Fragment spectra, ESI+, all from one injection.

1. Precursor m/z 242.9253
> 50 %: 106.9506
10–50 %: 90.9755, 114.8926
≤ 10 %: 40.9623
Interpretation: Reads as salt cluster ion (C3H3O6Na3K+). Confidence 0.97.

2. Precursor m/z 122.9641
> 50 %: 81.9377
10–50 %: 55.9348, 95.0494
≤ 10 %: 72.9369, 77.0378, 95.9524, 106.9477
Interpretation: Likely inorganic or metal-containing ion. Confidence 0.80.

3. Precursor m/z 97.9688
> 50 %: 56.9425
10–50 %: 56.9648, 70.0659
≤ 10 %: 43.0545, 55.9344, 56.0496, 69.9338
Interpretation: Likely inorganic or metal-containing ion. Confidence 0.80.

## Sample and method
Source: Homo sapiens
MS platform: 6545 Q-TOF LC/MS
Study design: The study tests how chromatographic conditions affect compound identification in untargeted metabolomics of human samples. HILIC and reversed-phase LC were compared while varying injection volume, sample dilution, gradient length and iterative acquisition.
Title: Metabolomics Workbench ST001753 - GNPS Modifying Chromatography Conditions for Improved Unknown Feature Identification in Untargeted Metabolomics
